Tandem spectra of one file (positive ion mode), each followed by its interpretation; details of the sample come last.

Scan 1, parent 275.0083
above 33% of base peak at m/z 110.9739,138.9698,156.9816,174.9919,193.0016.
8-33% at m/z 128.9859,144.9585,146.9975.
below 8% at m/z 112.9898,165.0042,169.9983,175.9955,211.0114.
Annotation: Likely metal adduct ion. Observed at 0.4 min.

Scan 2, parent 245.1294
above 33% of base peak at m/z 120.0811 [C8H10N+ (C6H7NO2 lost)],146.0607 [C9H8NO+ (C5H9NO lost)],154.0740 [C7H10N2O2+•],159.0921 [C10H11N2+ (C4H6O2 lost)].
8-33% at m/z 98.0601 [C5H8NO+ (C9H9NO lost)],103.0536 [C8H7+ (C6H10N2O2 lost)],118.0652 [C8H8N+ (C6H9NO2 lost)],130.0657 [C9H8N+ (C5H9NO2 lost)],132.0809 [C9H10N+ (C5H7NO2 lost)],142.0662 [C10H8N+ (C4H9NO2 lost)],144.0809 [C10H10N+ (C4H7NO2 lost)],153.0657 [C7H9N2O2+ (C7H8 lost)],170.0591 [C11H8NO+ (C3H9NO lost)],172.1115 [C12H14N+ (C2H3NO2 lost)],188.0713 [C11H10NO2+ (C3H7N lost)],217.1340 [C13H17N2O+ (CO lost)],245.1287 [C14H17N2O2+ precursor].
below 8% at m/z 70.0649 [C4H8N+ (C10H9NO2 lost)],91.0552 [C7H7+ (C7H10N2O2 lost)],99.0647,115.0538,121.0852,131.0491,137.0719 [C7H9N2O+ (C7H8O lost)],143.0725,155.0777,160.0757 [C10H10NO+ (C4H7NO lost)],160.0948.
Annotation: Likely cyclo(L-Phe-D-Pro), O=C1NC(Cc2ccccc2)C(=O)N2CCCC12 or a close isomer (C14H16N2O2, [M+H]+). Observed at 3.3 min.
Possible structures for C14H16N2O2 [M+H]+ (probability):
cyclo(L-Phe-D-Pro), O=C1NC(Cc2ccccc2)C(=O)N2CCCC12 85%
3-benzyl-6-propan-2-ylidenepiperazine-2,5-dione, CC(C)=C1NC(=O)C(Cc2ccccc2)NC1=O 3%
not listed 12%

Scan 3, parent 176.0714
above 33% of base peak at m/z 130.0651 [C9H8N+ indolylmethyl (quinolinium)].
8-33% at m/z 103.0542 [C8H7+ (C2H3NO2 lost)],131.0686.
Annotation: Likely Indole-3-acetic acid, O=C(O)Cc1c[nH]c2ccccc12 (C10H9NO2, [M+H]+). Observed at 3.4 min.
Possible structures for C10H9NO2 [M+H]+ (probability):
Indole-3-acetic acid, O=C(O)Cc1c[nH]c2ccccc12 71%
not listed 29%

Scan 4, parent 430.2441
above 33% of base peak at m/z 159.0654 [C7H11O4+ from *CCOC(=O)CCC(=O)OC],216.1233 [C10H18NO4+].
8-33% at m/z 115.0393 [C5H7O3+ from *C(=O)CCC(=O)OC],123.1167 [C9H15+],217.1265,430.2427 [C21H36NO8+ precursor].
below 8% at m/z 81.0695,99.0441 [C5H7O2+],102.0912 [C5H12NO+],160.0684,242.1386 [C12H20NO4+ (C9H16O4 lost)].
Annotation: Likely COC(=O)CCC(=O)OCCN1C(C)(C)CC(OC(=O)CCC(=O)OC)CC1(C)C (C21H35NO8, [M+H]+). Observed at 3.5 min.
Possible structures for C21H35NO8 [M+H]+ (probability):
COC(=O)CCC(=O)OCCN1C(C)(C)CC(OC(=O)CCC(=O)OC)CC1(C)C 78%
not listed 22%

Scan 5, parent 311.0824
above 33% of base peak at m/z 108.0444 [C6H6NO+],156.0115 [C6H6NO2S+ from *S(=O)(=O)c1ccc(N)cc1],156.0769 [C6H10N3O2+ from *Nc1cc(OC)nc(OC)n1].
8-33% at m/z 92.0494 [C6H6N+ from *c1ccc(N)cc1],154.0614 [C6H8N3O2+ from *Nc1cc(OC)nc(OC)n1],155.0683,157.0796,218.0229 [C6H8N3O4S+ from *S(=O)(=O)Nc1cc(OC)nc(OC)n1],245.1041 [C12H13N4O2+ (H2O2S lost)],311.0812 [C12H15N4O4S+ precursor].
below 8% at m/z 127.0499 [C5H7N2O2+ (C7H8N2O2S lost)],173.0580,230.0794.
Annotation: Likely Sulfadimethoxine, COc1cc(NS(=O)(=O)c2ccc(N)cc2)nc(OC)n1 (C12H14N4O4S, [M+H]+). Observed at 3.9 min.
Possible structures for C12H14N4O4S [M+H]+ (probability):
Sulfadimethoxine, COc1cc(NS(=O)(=O)c2ccc(N)cc2)nc(OC)n1 79%
sulphamoprine, COc1cc(OC)nc(NS(=O)(=O)c2ccc(N)cc2)n1 9%
Sulfadoxine, COc1ncnc(NS(=O)(=O)c2ccc(N)cc2)c1OC 5%
not listed 7%

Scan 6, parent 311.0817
above 33% of base peak at m/z 108.0444 [C6H6NO+],156.0116 [C6H6NO2S+ from *S(=O)(=O)c1ccc(N)cc1],156.0770 [C6H10N3O2+ from *Nc1cc(OC)nc(OC)n1].
8-33% at m/z 92.0494 [C6H6N+ from *c1ccc(N)cc1],154.0614 [C6H8N3O2+ from *Nc1cc(OC)nc(OC)n1],218.0230 [C6H8N3O4S+ from *S(=O)(=O)Nc1cc(OC)nc(OC)n1],245.1037 [C12H13N4O2+ (H2O2S lost)],311.0810 [C12H15N4O4S+ precursor].
below 8% at m/z 127.0501,141.0538,155.0687,157.0795,173.0587,230.0804.
Annotation: Likely Sulfadimethoxine, COc1cc(NS(=O)(=O)c2ccc(N)cc2)nc(OC)n1 (C12H14N4O4S, [M+H]+). Class: Benzene and substituted derivatives. Observed at 3.9 min.
Possible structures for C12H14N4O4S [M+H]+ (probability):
Sulfadimethoxine, COc1cc(NS(=O)(=O)c2ccc(N)cc2)nc(OC)n1 79%
sulphamoprine, COc1cc(OC)nc(NS(=O)(=O)c2ccc(N)cc2)n1 9%
Sulfadoxine, COc1ncnc(NS(=O)(=O)c2ccc(N)cc2)c1OC 5%
not listed 7%

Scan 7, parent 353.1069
above 33% of base peak at m/z 145.0761 [C9H9N2+].
8-33% at m/z 146.0785,163.0316 [C8H7N2S+ (C10H10N2O2 lost)],165.0488 [C8H9N2S+ (C10H8N2O2 lost)].
below 8% at m/z 164.0388,166.0547,171.0560 [C10H7N2O+ (C8H10N2OS lost)],178.0439 [C8H8N3S+ (C10H9NO2 lost)],180.0610,189.0654,190.0745.
Annotation: Ion formula probably C18H17N4O2S+. Observed at 4.0 min.

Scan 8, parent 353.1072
above 33% of base peak at m/z 145.0759 [C9H9N2+].
8-33% at m/z 146.0793,163.0350,165.0494 [C8H9N2S+ (C10H8N2O2 lost)].
below 8% at m/z 125.9361,159.0083,171.0566 [C10H7N2O+ (C8H10N2OS lost)],178.0423 [C8H8N3S+ (C10H9NO2 lost)],351.2054.
Annotation: Ion formula probably C18H17N4O2S+. Observed at 4.1 min.

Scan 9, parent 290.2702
above 33% of base peak at m/z 242.2483 [C15H32NO+ (CH4O2 lost)],290.2735.
8-33% at m/z 88.0771,95.0473,117.0700,121.0986,135.0818,236.2380 [C16H30N+ (3 H2O lost)],243.2504,272.2526,288.2934.
below 8% at m/z 79.0545 [C6H7+],83.0848 [C6H11+],93.0711 [C7H9+ (C9H27NO3 lost)],107.0881,109.0621,121.0645,143.0861,157.0974,159.0823,161.1353,163.1429,175.0303,175.1485,224.2407,244.2520,249.1472,254.2487 [C16H32NO+ (2 H2O lost)].
Annotation: Ion formula probably C16H36NO3+. Observed at 5.3 min.

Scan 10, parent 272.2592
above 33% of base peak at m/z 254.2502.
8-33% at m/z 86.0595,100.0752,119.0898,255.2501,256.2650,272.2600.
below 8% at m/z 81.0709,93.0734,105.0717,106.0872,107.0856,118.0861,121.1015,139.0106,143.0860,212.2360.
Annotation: Composition C16H34NO2+; not identified further. A better scan would help confirm this. Observed at 5.4 min.

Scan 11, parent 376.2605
above 33% of base peak at m/z 376.2600 [C21H34N3O3+ precursor].
8-33% at m/z 209.1294 [C11H17N2O2+ (C10H17NO lost)],275.1758 [C16H23N2O2+ from *c1cc(NC(=O)C(C)(C)C)cc(NC(=O)C(C)(C)C)c1],292.2024 [C16H26N3O2+ from *Nc1cc(NC(=O)C(C)(C)C)cc(NC(=O)C(C)(C)C)c1],293.1883,302.1874 [C17H24N3O2+ (C4H10O lost)].
below 8% at m/z 125.0710 [C6H9N2O+],126.0542 [C6H8NO2+],191.1183,208.1460,210.1171,218.1294 [C12H16N3O+ (C9H18O2 lost)],219.1153,276.1798,294.1909,303.1917,358.2504 [C21H32N3O2+ (H2O lost)].
Annotation: Likely CC(C)(C)C(=O)Nc1cc(NC(=O)C(C)(C)C)cc(NC(=O)C(C)(C)C)c1 (C21H33N3O3, [M+H]+). Observed at 5.5 min.
Possible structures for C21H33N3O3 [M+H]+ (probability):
CC(C)(C)C(=O)Nc1cc(NC(=O)C(C)(C)C)cc(NC(=O)C(C)(C)C)c1 71%
not listed 29%

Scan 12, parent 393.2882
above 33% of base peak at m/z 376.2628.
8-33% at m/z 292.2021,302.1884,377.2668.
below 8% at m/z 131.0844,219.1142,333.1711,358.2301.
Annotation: Composition C21H37N4O3+; not identified further. Observed at 5.6 min.

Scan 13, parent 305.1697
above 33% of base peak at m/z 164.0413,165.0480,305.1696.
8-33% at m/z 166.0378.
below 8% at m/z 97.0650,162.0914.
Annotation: Formula candidates: C17H25N2OS+ (score 0.11, explains 88%). Observed at 5.9 min.

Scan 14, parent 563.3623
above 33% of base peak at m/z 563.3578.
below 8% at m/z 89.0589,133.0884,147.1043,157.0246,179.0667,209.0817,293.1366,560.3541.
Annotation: Ion formula probably C32H51O8+. A better scan would help confirm this. Observed at 6.6 min.

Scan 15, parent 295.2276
above 33% of base peak at m/z 81.0690 [C6H9+],91.0536 [C7H7+],93.0694 [C7H9+],105.0703 [C8H9+ (C10H22O3 lost)],109.1013 [C8H13+ (C10H18O3 lost)],151.1117 [C10H15O+ (C8H16O2 lost)],163.1121 [C11H15O+ (C7H16O2 lost)].
8-33% at m/z 71.0852 [C5H11+],79.0539 [C6H7+],81.0325 [C5H5O+],83.0487 [C5H7O+],95.0488 [C6H7O+],95.0852 [C7H11+],97.0642 [C6H9O+ (C12H22O2 lost)],107.0856 [C8H11+ (C10H20O3 lost)],119.0850 [C9H11+ (C9H20O3 lost)],121.1000,131.0886,133.1006 [C10H13+ (C8H18O3 lost)],135.1183,137.0978,147.1148,149.0246,153.1273 [C10H17O+ (C8H14O2 lost)],161.1317 [C12H17+ (C6H14O3 lost)],165.1302,179.1432 [C12H19O+ (C6H12O2 lost)],277.2138.
Annotation: Likely formula C18H30O3 ([M+H]+, ion C18H31O3+). Observed at 6.7 min.

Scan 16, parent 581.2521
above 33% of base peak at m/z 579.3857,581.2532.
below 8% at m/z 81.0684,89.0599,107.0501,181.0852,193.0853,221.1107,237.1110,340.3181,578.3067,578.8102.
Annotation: Low-mass fragments fit 107.0501 C7H7O+, 89.0599 C4H9O2+. Observed at 7.4 min.

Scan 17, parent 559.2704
above 33% of base peak at m/z 457.2009 [C29H29O5+ (C5H10O2 lost)],513.2651 [C33H37O5+ (CH2O2 lost)],514.2656,541.2584 [C34H37O6+ (H2O lost)].
8-33% at m/z 109.1024 [C8H13+],137.0959 [C9H13O+],431.1845 [C27H27O5+ (C7H12O2 lost)],455.1875 [C29H27O5+ (C5H12O2 lost)],458.2045,471.2497,485.2681 [C32H37O4+ (C2H2O3 lost)],495.2513 [C33H35O4+ (CH2O2 + H2O lost)],499.2454 [C32H35O5+ (C2H4O2 lost)],500.2544 [C32H36O5+•],515.2690,542.2604.
below 8% at m/z 133.1013 [C10H13+],175.1131 [C12H15O+],387.1587 [C25H23O4+ (C9H16O3 lost)],403.1929 [C26H27O4+ (C8H12O3 lost)],429.2100,432.1877,439.2050 [C33H27O+ (CH12O6 lost)],471.2206,473.1974 [C29H29O6+ (C5H10O lost)],486.2714,523.2474 [C34H35O5+ (2 H2O lost)],543.2625.
Annotation: Ion formula probably C34H39O7+. Observed at 7.5 min.
Possible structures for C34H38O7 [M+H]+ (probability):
CC1(C)CCCC2(C)C3=CC(=O)C(=O)C(=C4C(=O)C5C(C)(C)CCCC5(C)c5cc(O)c(O)cc54)C3=C(O)C(O)=C12 22%
CC(=O)C1=C(O)C2(O)C(=O)C3=C(O)c4c(O)ccc(-c5ccc(C(C)C)cc5)c4CC3(C)CC2(C)C(C(C)C)C1=O 6%
not listed 72%

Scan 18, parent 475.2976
above 33% of base peak at m/z 251.0468 [C12H12O4P+],307.1102 [C16H20O4P+ (C12H24 lost)],363.1732 [C20H28O4P+ (C8H16 lost)].
8-33% at m/z 252.0506,308.1104,364.1769.
below 8% at m/z 195.0976,197.0763,209.0804,223.1025,269.0572,307.1624,419.2310,420.2272,473.3007.
Annotation: Likely formula C28H43O4P ([M+H]+, ion C28H44O4P+). Class: Organic phosphoric acids and derivatives. Observed at 8.0 min.
Possible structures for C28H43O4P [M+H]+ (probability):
bis(2,4-ditert-butylphenyl) hydrogen phosphate, CC(C)(C)c1ccc(OP(=O)(O)Oc2ccc(C(C)(C)C)cc2C(C)(C)C)c(C(C)(C)C)c1 30%
bis(2,6-ditert-butylphenyl) hydrogen phosphate, CC(C)(C)c1cccc(C(C)(C)C)c1OP(=O)(O)Oc1c(C(C)(C)C)cccc1C(C)(C)C 7%
CC(C)(C)CC(C)(C)c1ccc(OP(=O)(O)Oc2ccc(C(C)(C)CC(C)(C)C)cc2)cc1 4%
bis(3,5-ditert-butylphenyl) hydrogen phosphate, CC(C)(C)c1cc(OP(=O)(O)Oc2cc(C(C)(C)C)cc(C(C)(C)C)c2)cc(C(C)(C)C)c1 3%
not listed 56%

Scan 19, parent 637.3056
above 33% of base peak at m/z 393.0866 [C15H23O8P2+],525.1803 [C25H35O8P2+ (C8H16 lost)],581.2444 [C29H43O8P2+ (C4H8 lost)],582.2509 [C29H44O8P2+•].
8-33% at m/z 147.1153,337.0225,526.1874 [C25H36O8P2+•],583.2505,637.3068 [C33H51O8P2+ precursor].
below 8% at m/z 239.0479,295.1101,351.1752,394.0902,395.0957,469.1199 [C21H27O8P2+ (C12H24 lost)],470.1260.
Annotation: Ion formula probably C33H51O8P2+. Observed at 8.2 min.
Possible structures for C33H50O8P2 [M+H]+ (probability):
CC(C)(C)c1ccc(OP2(=O)OCC3(CO2)COP(=O)(Oc2ccc(C(C)(C)C)cc2C(C)(C)C)OC3)c(C(C)(C)C)c1 47%
not listed 53%

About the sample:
Species: Ceratotherium simum simum
Acquired on: maXis
Study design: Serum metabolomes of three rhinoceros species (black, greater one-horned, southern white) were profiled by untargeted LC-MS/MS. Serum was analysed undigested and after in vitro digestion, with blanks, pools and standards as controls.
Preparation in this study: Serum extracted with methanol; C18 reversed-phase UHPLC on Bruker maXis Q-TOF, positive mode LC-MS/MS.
Material: serum
Extract: methanol
Treatment: digested
Study: SD Zoo - Rhino serum - 2020
